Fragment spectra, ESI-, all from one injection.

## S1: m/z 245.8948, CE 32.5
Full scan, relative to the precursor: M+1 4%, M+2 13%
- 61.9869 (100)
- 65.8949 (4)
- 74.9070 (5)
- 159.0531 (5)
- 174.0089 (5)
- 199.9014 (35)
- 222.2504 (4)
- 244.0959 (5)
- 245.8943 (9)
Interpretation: Reads as inorganic or metal-containing ion. tR 4.0 min.

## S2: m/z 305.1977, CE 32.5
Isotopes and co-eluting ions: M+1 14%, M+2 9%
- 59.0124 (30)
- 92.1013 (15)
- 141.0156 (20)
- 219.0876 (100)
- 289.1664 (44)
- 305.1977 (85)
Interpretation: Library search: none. Tentative formulas, best first: C16H25N4O2- 0.22. tR 3.9 min.

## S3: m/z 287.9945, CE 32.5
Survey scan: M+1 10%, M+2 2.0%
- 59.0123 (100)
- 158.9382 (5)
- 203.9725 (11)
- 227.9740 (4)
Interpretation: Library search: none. Tentative formulas, best first: C8H8N3O5P2- 0.43. tR 4.4 min.

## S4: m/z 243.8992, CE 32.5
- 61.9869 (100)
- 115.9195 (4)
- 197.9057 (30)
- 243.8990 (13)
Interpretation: Reads as inorganic or metal-containing ion. A better scan would help confirm this. tR 4.6 min.

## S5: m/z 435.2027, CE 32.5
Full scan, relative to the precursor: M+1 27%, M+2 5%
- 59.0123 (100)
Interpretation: Tentative composition C23H31O8-. A better scan would help confirm this. Much of the strong signal is not assigned to this ion. tR 4.1 min.

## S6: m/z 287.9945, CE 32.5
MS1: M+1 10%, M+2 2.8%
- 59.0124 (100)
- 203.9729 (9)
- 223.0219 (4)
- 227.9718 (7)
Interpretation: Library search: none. Tentative formulas, best first: C8H8N3O5P2- 0.48. tR 4.7 min.

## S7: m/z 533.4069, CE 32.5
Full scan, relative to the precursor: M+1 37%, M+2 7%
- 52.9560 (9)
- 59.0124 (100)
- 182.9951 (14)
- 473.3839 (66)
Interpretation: Tentative composition C30H53N4O4-. tR 3.9 min.
Peak formulas, by exact mass: 473.3839: C28H49N4O2- (C2H4O2 lost)

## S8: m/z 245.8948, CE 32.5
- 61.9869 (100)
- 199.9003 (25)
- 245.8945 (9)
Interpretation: Reads as inorganic or metal-containing ion. tR 4.1 min.

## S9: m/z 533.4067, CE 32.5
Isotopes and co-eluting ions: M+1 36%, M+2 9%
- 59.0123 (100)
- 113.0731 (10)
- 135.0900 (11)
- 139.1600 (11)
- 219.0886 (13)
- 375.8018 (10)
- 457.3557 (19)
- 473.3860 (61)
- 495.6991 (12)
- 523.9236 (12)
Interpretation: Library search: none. Tentative formulas, best first: C30H53N4O4- 0.10. tR 4.2 min.

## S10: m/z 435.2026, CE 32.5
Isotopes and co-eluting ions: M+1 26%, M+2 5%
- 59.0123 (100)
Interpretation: Tentative composition C23H31O8-. Much of the strong signal is not assigned to this ion. tR 4.5 min.

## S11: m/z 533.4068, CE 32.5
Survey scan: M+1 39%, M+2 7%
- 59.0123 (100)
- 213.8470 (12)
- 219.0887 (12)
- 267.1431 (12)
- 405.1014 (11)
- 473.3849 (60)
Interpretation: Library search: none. Tentative formulas, best first: C30H53N4O4- 0.11. tR 4.6 min.

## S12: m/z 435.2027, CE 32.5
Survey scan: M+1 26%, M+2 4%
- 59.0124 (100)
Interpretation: Tentative composition C23H31O8-. A better scan would help confirm this. Much of the strong signal is not assigned to this ion. tR 4.3 min.

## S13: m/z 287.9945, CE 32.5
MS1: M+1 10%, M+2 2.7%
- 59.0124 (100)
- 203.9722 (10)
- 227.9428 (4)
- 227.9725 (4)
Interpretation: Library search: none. Tentative formulas, best first: C8H8N3O5P2- 0.49. tR 4.3 min.

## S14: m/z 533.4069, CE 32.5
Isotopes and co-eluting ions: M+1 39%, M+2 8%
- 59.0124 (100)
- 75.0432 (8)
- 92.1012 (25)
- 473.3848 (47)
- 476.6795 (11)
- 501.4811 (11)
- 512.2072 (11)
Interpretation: Tentative composition C30H53N4O4-. A better scan would help confirm this. tR 4.1 min.
Peak formulas, by exact mass: 473.3848: C28H49N4O2- (C2H4O2 lost)

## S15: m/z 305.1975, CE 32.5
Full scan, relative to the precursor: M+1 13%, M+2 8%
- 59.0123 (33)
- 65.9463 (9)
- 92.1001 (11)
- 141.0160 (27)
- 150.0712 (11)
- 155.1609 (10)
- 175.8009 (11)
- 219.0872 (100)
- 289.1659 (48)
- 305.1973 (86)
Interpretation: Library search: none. Tentative formulas, best first: C16H25N4O2- 0.16. tR 4.5 min.

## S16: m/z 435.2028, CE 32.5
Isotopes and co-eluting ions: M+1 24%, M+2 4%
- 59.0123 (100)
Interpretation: Tentative composition C23H31O8-. A better scan would help confirm this. Much of the strong signal is not assigned to this ion. tR 3.9 min.

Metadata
Organism: Homo sapiens
Instrument: Thermo Q Exactive Orbitrap
Study design: Human CD34+ derived erythroid cells were CRISPR edited to delete GLUT1 (SLC2A1) or given a non-targeting guide, then differentiated into reticulocytes. Metabolomics and lipidomics were run to find metabolic changes from GLUT1 absence.
Material: cultured CD34+-derived reticulocytes
Method: lipidomics, negative mode
Extract: MeOH:MeCN:H2O (5:3:2)
Study: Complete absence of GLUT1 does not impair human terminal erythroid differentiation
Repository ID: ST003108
